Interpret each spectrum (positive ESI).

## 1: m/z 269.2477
m/z 109.1016, 1000 <C8H13+> | 123.1171, 767 <C9H15+> | 69.0707, 552 <C5H9+> | 95.0861, 532 <C7H11+> | 137.1327, 431 <C10H17+> | 83.0862, 399 <C6H11+> | 121.1015, 345 <C9H13+> | 111.1172, 328 <C8H15+> | 135.1170, 306 <C10H15+> | 81.0705, 303 <C6H9+>
Result: C17H33O2+; most likely C17H32O2 as [M+H]+. No structure assigned. RT = 4.7 min.
Structure candidates for C17H32O2 [M+H]+, most likely first: CC(O)CC1C(C)(O)CCC2C(C)(C)CCCC21C (16%); something else (84%)

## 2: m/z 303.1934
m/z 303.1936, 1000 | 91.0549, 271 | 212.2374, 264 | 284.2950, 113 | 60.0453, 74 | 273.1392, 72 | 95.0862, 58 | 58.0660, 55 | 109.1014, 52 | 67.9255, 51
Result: Low-mass fragments fit 109.1014 C8H13+, 95.0862 C7H11+, 91.0549 C7H7+, 60.0453 C2H6NO+. Commonly read as 91.0549 (benzyl or tropylium), though other structures fit. No formula scored well. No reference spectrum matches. RT = 4.1 min

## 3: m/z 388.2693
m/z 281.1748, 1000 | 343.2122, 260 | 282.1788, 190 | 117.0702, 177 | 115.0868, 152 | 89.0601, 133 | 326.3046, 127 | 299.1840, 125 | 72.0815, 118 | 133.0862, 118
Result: Best ion formula, uncertain: C20H38NO6+. Much of the strong signal is not assigned to this ion. RT = 3.8 min

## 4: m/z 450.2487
m/z 131.0706, 1000 <C6H11O3+> | 209.1178, 710 <C12H17O3+> | 99.0446, 414 <C5H7O2+> | 135.0807, 369 <C9H11O+> | 369.2961, 346 | 73.0655, 344 <C4H9O+> | 69.0344, 283 <C4H5O+> | 80.9486, 211 | 149.0235, 192 <C8H5O3+> | 81.0707, 176 <C6H9+>
Result: Best ion formula, uncertain: C24H36NO7+. RT = 3.7 min

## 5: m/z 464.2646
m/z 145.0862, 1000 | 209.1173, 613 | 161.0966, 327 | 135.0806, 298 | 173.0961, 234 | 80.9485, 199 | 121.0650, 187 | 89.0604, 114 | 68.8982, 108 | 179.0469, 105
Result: Candidate ion formulas, none certain: C25H38NO7+, score 0.75. Assuming C25H38NO7+: peaks explained: 209.1173 C12H17O3+, 173.0961 C12H13O+, 161.0966 C11H13O+, 145.0862 C7H13O3+, 135.0806 C9H11O+, 121.0650 C8H9O+. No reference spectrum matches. RT = 3.8 min

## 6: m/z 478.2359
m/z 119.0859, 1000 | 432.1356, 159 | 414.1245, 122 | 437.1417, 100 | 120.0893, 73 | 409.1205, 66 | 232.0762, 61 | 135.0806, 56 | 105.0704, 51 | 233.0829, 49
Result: Low-mass fragments fit 135.0806 C9H11O+, 119.0859 C9H11+, 105.0704 C8H9+. No formula scored well. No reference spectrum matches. RT = 4.5 min

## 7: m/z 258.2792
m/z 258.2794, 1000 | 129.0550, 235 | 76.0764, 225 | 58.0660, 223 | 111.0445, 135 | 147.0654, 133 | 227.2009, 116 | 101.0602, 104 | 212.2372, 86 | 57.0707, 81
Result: Best ion formula, uncertain: C16H36NO+. RT = 3.9 min

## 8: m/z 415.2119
m/z 135.0807, 1000 <C9H11O+> | 173.0965, 645 <C12H13O+> | 209.1175, 365 <C12H17O3+> | 354.3005, 251 | 86.0607, 198 | 136.0841, 74 | 174.1000, 56 | 119.0859, 54 <C9H11+> | 210.1207, 42
Result: C24H31O6+; most likely C24H30O6 as [M+H]+. No structure assigned. RT = 3.7 min.
Structure candidates for C24H30O6 [M+H]+, most likely first: C#CCOCC(O)COc1ccc(C(C)(C)c2ccc(OCC(O)CO)cc2)cc1 (44%); something else (56%)

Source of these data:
Species: Mus musculus
Mass spectrometer: Q Exactive Plus
Treatment: acetamiprid
Material: cells
Strain: Neuro-2a
Dataset: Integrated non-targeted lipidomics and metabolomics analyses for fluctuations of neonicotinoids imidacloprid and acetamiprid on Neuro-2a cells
